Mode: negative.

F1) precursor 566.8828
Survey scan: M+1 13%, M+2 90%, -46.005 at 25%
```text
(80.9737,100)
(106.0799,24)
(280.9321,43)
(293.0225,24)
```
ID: Reads as inorganic or metal-containing ion. Elutes at 0.9 min. CE 30.

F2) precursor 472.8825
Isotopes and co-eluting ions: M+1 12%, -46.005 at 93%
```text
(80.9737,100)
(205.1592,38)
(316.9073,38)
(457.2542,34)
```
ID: Tentative composition C10H16Cl6O6P-. Elutes at 0.9 min. CE 30.

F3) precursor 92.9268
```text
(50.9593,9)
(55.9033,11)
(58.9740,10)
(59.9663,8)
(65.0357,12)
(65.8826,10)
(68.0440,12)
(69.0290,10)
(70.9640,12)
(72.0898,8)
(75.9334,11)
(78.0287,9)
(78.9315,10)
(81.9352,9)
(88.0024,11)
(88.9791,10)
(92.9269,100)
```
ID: Reads as inorganic or metal-containing ion. Elutes at 0.6 min. CE 30.

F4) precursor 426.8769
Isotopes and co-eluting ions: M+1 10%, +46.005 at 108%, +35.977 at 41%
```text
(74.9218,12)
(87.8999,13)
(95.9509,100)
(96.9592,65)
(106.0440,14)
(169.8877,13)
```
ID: Reads as inorganic or metal-containing ion. Elutes at 0.9 min. CE 30.

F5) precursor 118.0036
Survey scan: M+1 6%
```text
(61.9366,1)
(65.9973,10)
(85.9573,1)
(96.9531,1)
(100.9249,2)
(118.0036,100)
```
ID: Reads as inorganic or metal-containing ion. Elutes at 0.7 min. CE 30.

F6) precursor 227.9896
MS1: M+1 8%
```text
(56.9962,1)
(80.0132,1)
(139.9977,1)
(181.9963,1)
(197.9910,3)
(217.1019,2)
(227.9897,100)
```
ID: Likely formula C6H3N3O7 ([M-H]-, ion C6H2N3O7-). Elutes at 0.8 min. CE 30.

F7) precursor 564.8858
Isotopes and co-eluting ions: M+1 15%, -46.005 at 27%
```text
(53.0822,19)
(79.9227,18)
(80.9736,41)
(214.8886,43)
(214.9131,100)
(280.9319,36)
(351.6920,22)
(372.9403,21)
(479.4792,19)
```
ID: Reads as inorganic or metal-containing ion. Elutes at 0.9 min. CE 30.

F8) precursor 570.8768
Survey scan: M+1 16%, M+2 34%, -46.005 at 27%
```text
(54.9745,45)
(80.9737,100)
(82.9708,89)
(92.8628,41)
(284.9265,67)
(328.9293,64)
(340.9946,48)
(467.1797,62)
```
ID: Reads as inorganic or metal-containing ion. Elutes at 0.9 min. CE 30.

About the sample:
Source: Arabidopsis thaliana
Instrument: Thermo Q Exactive HF hybrid Orbitrap
Method: HILIC amide, negative mode
Material: plant tissue
Dataset: Arabidopsis Nit1 knockout metabolomics
Repository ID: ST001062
